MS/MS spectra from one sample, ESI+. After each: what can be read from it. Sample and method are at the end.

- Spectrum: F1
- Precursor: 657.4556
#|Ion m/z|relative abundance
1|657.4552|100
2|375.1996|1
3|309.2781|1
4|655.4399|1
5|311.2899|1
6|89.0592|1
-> Tentatively CCCCCCCCC=CCCCCCCCC(=O)OCCOCCOCCOCCOCCOCCOCCOCCO or a related isomer (C34H66O10, [M+Na]+). Likely class: Fatty Acyls. RT = 7.5 min.
Fragment ions: 657.4552 precursor; 375.1996 C18H31O8+; 309.2781 C20H37O2+
Chance of each structure for C34H66O10 [M+Na]+: CCCCCCCCC=CCCCCCCCC(=O)OCCOCCOCCOCCOCCOCCOCCOCCO, p=58%; something else, p=42%

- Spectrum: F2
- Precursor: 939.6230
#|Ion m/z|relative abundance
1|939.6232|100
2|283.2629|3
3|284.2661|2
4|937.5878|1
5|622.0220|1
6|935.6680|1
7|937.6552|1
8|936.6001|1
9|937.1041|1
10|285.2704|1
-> Ion formula probably C46H92NaO17+. A better scan would help confirm this. RT = 7.2 min

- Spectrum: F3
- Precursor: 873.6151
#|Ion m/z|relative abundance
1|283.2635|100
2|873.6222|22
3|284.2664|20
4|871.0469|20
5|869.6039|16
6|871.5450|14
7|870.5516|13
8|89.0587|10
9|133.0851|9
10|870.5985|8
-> Ion formula probably C44H89O16+. Another ion of the same compound would help confirm this. RT = 7.3 min

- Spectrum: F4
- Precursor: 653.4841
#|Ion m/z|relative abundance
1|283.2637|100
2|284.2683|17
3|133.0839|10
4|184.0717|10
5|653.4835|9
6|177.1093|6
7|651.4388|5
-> Ion formula probably C34H69O11+. A better scan would help confirm this. RT = 7.4 min

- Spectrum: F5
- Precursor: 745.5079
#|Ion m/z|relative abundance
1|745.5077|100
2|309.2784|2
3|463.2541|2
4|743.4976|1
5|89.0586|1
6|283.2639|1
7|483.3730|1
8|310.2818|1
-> The ion is C38H74NaO12+. A better scan would help confirm this. RT = 7.5 min

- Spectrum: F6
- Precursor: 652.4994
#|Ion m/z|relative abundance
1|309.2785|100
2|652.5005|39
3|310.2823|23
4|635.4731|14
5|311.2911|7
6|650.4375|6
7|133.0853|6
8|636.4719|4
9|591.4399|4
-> Tentatively CCCCCCCCC=CCCCCCCCC(=O)OCCOCCOCCOCCOCCOCCOCCOCCO or a related isomer (C34H66O10, [M+NH4]+). RT = 7.5 min.
Fragment ions: 652.5005 precursor; 309.2785 C20H37O2+
Chance of each structure for C34H66O10 [M+NH4]+: CCCCCCCCC=CCCCCCCCC(=O)OCCOCCOCCOCCOCCOCCOCCOCCO, p=58%; something else, p=42%

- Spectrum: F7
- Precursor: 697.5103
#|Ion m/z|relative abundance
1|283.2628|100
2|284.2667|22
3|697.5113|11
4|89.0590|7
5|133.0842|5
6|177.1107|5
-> Ion formula probably C36H73O12+. Another ion of the same compound would help confirm this. RT = 7.3 min.
Fragment ions: 697.5113 precursor; 283.2628 C18H35O2+; 177.1107 C8H17O4+; 89.0590 C4H9O2+

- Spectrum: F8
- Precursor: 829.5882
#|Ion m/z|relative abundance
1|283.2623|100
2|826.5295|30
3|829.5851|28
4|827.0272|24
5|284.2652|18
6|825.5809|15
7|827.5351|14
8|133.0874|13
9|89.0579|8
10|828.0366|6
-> Ion formula probably C42H85O15+. Another ion of the same compound would help confirm this. RT = 7.3 min

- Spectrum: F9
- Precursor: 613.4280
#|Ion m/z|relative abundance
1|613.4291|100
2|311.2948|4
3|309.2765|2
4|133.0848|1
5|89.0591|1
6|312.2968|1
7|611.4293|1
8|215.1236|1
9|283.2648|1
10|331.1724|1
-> The ion is C32H62NaO9+. A better scan would help confirm this. RT = 7.5 min

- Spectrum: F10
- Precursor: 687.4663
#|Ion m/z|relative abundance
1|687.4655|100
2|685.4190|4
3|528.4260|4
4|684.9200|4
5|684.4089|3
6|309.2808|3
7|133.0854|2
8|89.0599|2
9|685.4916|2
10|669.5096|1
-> By mass alone: 133.0854 C6H13O3+, 89.0599 C4H9O2+. Possible markers: 133.0854 (polyethylene glycol unit), 89.0599 (polyethylene glycol unit). RT = 7.2 min

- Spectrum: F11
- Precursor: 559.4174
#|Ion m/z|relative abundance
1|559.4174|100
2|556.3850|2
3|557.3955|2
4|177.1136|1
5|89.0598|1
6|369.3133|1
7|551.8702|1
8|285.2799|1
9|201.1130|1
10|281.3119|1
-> Ion formula probably C29H60NaO8+. A better scan would help confirm this. RT = 7.2 min

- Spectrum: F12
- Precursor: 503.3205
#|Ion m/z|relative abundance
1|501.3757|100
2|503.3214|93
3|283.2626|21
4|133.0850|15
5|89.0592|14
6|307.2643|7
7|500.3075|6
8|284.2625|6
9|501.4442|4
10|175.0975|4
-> By mass alone: 133.0850 C6H13O3+, 89.0592 C4H9O2+. Possible markers: 133.0850 (polyethylene glycol unit). RT = 7.2 min

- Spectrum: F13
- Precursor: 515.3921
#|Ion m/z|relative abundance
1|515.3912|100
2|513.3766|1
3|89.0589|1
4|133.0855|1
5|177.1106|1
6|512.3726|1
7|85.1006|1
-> Likely formula C27H56O7 ([M+Na]+, ion C27H56NaO7+). A better scan would help confirm this. RT = 7.3 min.
Fragment ions: 515.3912 precursor; 85.1006 C6H13+
Chance of each structure for C27H56O7 [M+Na]+: CCCCCCCCCCCCCCCOCCOCCOCCOCCOCCOCCO, p=34%; something else, p=66%

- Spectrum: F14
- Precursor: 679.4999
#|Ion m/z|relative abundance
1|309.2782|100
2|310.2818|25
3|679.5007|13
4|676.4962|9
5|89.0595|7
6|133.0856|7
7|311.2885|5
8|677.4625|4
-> Ion formula probably C36H71O11+. Another ion of the same compound would help confirm this. RT = 7.5 min.
Fragment ions: 679.5007 precursor; 309.2782 C20H37O2+; 133.0856 C6H13O3+; 89.0595 C4H9O2+

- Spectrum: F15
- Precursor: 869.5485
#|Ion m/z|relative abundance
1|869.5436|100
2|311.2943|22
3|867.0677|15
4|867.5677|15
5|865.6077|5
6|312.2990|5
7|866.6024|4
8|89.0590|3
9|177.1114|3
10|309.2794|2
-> By mass alone: 89.0590 C4H9O2+. RT = 7.5 min
